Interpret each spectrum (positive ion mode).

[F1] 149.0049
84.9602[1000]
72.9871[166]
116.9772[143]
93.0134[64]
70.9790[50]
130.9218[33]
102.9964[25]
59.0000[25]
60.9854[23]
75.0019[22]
Likely inorganic or metal-containing ion. Estimated probability 0.80. Observed at 3.1 min.

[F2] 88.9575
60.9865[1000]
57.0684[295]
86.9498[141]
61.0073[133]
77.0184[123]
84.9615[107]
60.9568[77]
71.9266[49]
Likely inorganic or metal-containing ion. A better scan would help confirm this. Estimated probability 0.68. Observed at 4.2 min.

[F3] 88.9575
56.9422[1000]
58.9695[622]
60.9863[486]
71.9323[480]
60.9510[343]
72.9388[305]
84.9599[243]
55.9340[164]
Likely inorganic or metal-containing ion. Estimated probability 0.80. Observed at 8.2 min.

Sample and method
Organism or sample type: Mus musculus
Acquired on: 6545 Q-TOF LC/MS
Preparation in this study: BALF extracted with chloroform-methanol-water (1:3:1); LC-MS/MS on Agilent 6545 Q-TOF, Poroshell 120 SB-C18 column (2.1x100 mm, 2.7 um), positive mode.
Treatment: sham (no EV treatment)
Extract: chloroform-methanol-water (1:3:1)
Material: bronchoalveolar lavage fluid
Health: ARDS model
Latitude and longitude as deposited: 40.00 N, 83.02 W
Project: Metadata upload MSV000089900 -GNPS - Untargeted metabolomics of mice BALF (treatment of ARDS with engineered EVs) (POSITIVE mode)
